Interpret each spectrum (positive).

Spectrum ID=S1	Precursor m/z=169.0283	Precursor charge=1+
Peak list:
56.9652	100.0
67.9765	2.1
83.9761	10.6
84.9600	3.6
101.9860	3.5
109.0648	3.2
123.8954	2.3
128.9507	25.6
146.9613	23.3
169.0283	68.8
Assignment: Likely inorganic or metal-containing ion. Retention time: 4.1 min.

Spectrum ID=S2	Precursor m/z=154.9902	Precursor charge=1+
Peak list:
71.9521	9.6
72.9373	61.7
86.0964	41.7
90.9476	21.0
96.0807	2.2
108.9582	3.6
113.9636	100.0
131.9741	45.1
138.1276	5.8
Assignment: Likely inorganic or metal-containing ion. Retention time: 3.9 min.

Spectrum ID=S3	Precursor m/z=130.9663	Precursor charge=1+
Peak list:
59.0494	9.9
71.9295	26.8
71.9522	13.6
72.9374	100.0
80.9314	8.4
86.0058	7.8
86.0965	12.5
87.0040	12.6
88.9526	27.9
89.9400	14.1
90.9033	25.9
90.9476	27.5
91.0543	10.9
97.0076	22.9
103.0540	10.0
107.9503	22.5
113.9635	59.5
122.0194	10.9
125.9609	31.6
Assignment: Likely inorganic or metal-containing ion. Retention time: 3.9 min.

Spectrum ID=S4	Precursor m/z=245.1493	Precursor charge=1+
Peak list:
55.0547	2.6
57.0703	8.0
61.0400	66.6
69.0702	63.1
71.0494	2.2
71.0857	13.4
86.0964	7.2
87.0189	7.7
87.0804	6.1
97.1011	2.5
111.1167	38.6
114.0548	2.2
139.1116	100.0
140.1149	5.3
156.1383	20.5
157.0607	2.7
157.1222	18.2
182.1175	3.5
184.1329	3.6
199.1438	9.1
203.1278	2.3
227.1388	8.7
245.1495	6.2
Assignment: [M+H]+ of C11H20N2O4; best candidate, uncertain: 2-(carbamoylcarbamoyl)-2-ethyl-3-methylhexanoic acid, CCCC(C)C(CC)(C(=O)O)C(=O)NC(N)=O. Likely class: Carboxylic acids and derivatives. Retention time: 4.2 min.
Structure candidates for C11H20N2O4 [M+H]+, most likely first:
- 2-(carbamoylcarbamoyl)-2-ethyl-3-methylhexanoic acid, CCCC(C)C(CC)(C(=O)O)C(=O)NC(N)=O: 67%
- none of these: 33%
Peak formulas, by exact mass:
- 245.1495 C11H21N2O4+ (precursor)
- 227.1388 C11H19N2O3+ loss of H2O
- 199.1438 C10H19N2O2+ loss of CH2O2
- 157.1222 C9H17O2+ loss of C2H4N2O2
- 156.1383 C9H18NO+ loss of C2H3NO3
- 139.1116 C9H15O+ loss of C2H6N2O3
- 111.1167 C8H15+ loss of C3H6N2O4
- 87.0804 C5H11O+ loss of C6H10N2O3
- 87.0189 C2H3N2O2+ loss of C9H18O2
- 86.0964 C5H12N+ loss of C6H9NO4
- 71.0857 C5H11+ loss of C6H10N2O4
- 69.0702 C5H9+ loss of C6H12N2O4
- 57.0703 C4H9+ loss of C7H12N2O4

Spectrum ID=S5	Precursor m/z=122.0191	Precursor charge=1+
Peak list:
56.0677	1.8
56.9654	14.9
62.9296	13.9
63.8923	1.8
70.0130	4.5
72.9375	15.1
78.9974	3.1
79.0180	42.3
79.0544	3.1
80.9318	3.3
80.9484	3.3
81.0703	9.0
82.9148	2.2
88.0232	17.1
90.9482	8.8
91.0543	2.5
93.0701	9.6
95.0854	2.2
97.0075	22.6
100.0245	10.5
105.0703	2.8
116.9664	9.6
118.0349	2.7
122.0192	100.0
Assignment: Formula: undetermined. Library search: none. Retention time: 3.9 min.

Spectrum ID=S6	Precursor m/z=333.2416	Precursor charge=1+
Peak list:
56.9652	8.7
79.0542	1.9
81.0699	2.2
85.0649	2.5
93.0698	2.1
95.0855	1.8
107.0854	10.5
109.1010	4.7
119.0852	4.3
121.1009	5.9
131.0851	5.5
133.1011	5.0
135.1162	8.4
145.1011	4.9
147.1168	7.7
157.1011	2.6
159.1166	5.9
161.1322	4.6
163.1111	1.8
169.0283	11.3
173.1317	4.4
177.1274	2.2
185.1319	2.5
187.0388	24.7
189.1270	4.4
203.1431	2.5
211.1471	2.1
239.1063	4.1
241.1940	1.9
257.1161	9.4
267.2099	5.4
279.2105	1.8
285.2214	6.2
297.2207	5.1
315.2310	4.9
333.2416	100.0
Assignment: The ion is C21H33O3+. Retention time: 4.0 min.
Peak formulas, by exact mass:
- 333.2416 C21H33O3+ (precursor)
- 315.2310 C21H31O2+ loss of H2O
- 297.2207 C21H29O+ loss of 2 H2O
- 285.2214 C20H29O+ loss of CH4O2
- 279.2105 C21H27+ loss of 3 H2O
- 267.2099 C20H27+ loss of CH6O3
- 241.1940 C18H25+ loss of C3H8O3
- 203.1431 C14H19O+ loss of C7H14O2
- 189.1270 C13H17O+ loss of C8H16O2
- 185.1319 C14H17+ loss of C7H16O3
- 177.1274 C12H17O+ loss of C9H16O2
- 173.1317 C13H17+ loss of C8H16O3
- 163.1111 C11H15O+ loss of C10H18O2
- 161.1322 C12H17+ loss of C9H16O3
- 159.1166 C12H15+ loss of C9H18O3
- 157.1011 C12H13+ loss of C9H20O3
- 147.1168 C11H15+ loss of C10H18O3
- 145.1011 C11H13+ loss of C10H20O3
- 135.1162 C10H15+ loss of C11H18O3
- 133.1011 C10H13+
- 131.0851 C10H11+
- 121.1009 C9H13+
- 119.0852 C9H11+
- 109.1010 C8H13+
- 107.0854 C8H11+
- 95.0855 C7H11+
- 93.0698 C7H9+
- 85.0649 C5H9O+
- 81.0699 C6H9+
- 79.0542 C6H7+

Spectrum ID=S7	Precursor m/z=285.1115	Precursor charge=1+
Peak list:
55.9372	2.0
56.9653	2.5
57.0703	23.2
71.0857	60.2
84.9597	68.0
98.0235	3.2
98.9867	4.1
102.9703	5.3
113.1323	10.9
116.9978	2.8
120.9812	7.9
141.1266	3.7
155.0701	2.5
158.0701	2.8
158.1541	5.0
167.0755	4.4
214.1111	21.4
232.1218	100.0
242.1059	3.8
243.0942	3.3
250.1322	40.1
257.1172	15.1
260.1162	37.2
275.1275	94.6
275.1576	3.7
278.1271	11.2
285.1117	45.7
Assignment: Likely calcium adduct ion: CaC11H21N2O4+. Retention time: 4.2 min.

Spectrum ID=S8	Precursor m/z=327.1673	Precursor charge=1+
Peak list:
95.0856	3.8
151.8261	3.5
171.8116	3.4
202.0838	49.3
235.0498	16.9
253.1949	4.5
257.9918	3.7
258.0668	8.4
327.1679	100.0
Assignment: Likely formula C17H24N2O3 ([M+Na]+, ion C17H24N2NaO3+). This scan alone may not settle the call. Retention time: 3.9 min.
Peak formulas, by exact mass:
- 327.1679 C17H24N2NaO3+ (precursor)
- 202.0838 C10H13NNaO2+ loss of C7H11NO
- 95.0856 C7H11+

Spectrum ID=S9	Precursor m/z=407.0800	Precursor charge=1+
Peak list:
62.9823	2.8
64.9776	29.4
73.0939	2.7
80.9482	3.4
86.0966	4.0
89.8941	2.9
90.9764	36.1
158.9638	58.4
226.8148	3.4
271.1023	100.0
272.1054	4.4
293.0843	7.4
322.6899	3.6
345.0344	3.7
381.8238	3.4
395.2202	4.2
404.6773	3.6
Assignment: Likely inorganic or metal-containing ion. Retention time: 4.0 min.

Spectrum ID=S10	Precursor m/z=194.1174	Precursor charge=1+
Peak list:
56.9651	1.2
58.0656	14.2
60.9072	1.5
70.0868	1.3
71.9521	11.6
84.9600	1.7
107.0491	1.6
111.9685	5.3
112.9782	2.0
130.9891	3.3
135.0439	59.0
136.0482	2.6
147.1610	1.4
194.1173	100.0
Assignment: Likely formula C11H16NO2 ([M]+, ion C11H16NO2+). Retention time: 4.1 min.
Structure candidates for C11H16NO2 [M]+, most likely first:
- (4-carboxyphenyl)methyl-trimethylazanium, C[N+](C)(C)Cc1ccc(C(=O)O)cc1: 48%
- (3-carboxyphenyl)methyl-trimethylazanium, C[N+](C)(C)Cc1cccc(C(=O)O)c1: 3%
- none of these: 49%
Peak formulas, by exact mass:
- 194.1173 C11H16NO2+ (precursor)
- 135.0439 C8H7O2+ loss of C3H9N
- 58.0656 C3H8N+ loss of C8H8O2

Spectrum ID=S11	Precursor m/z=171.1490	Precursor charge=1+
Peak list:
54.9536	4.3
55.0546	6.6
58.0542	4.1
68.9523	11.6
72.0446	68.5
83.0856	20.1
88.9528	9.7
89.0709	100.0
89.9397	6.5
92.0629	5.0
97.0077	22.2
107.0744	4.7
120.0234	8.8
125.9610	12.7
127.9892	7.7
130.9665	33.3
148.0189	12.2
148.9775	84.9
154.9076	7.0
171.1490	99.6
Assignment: [M+H]+ of C9H18N2O; best candidate, uncertain: 3-Cyclohexyl-1,1-dimethylurea, CN(C)C(=O)NC1CCCCC1. Retention time: 4.1 min.
Structure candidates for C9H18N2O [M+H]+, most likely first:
- 3-Cyclohexyl-1,1-dimethylurea, CN(C)C(=O)NC1CCCCC1: 58%
- none of these: 42%
Peak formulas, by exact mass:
- 171.1490 C9H19N2O+ (precursor)
- 89.0709 C3H9N2O+ loss of C6H10
- 83.0856 C6H11+ loss of C3H8N2O
- 72.0446 C3H6NO+ loss of C6H13N
- 55.0546 C4H7+ loss of C5H12N2O

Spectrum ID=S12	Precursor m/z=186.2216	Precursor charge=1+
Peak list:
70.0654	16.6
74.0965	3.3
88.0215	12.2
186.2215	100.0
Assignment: The ion is C12H28N+. Retention time: 3.9 min.

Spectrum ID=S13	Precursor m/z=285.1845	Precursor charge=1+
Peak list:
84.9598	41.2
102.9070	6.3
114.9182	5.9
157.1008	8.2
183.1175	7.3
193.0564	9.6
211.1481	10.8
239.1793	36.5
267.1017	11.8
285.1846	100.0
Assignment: Ion formula probably C19H25O2+. Retention time: 3.9 min.

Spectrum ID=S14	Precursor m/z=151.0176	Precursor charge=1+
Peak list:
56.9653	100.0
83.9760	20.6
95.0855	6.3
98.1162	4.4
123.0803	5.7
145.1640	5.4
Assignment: Likely inorganic or metal-containing ion. Retention time: 4.1 min.

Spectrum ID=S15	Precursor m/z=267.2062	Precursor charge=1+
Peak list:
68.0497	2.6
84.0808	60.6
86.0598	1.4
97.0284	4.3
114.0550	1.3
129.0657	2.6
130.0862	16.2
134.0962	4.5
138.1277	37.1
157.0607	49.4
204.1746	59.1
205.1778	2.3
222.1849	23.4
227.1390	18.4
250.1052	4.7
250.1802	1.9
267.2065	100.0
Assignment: Ion formula probably C15H27N2O2+. This ion alone may not settle the call. Retention time: 4.2 min.
Peak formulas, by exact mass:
- 267.2065 C15H27N2O2+ (precursor)
- 222.1849 C14H24NO+ loss of CH3NO
- 204.1746 C14H22N+ loss of CH5NO2
- 138.1277 C9H16N+ loss of C6H11NO2
- 134.0962 C9H12N+ loss of C6H15NO2
- 130.0862 C6H12NO2+ loss of C9H15N
- 129.0657 C5H9N2O2+ loss of C10H18
- 97.0284 C5H5O2+ loss of C10H22N2
- 84.0808 C5H10N+ loss of C10H17NO2
- 68.0497 C4H6N+ loss of C11H21NO2

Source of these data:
Organism or sample type: Rattus
Mass spectrometer: Q Exactive
Preparation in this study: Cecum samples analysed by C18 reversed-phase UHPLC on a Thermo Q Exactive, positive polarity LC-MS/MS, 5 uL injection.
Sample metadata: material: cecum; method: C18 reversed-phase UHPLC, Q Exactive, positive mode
Title: SEED - Rat Cecum
Accession: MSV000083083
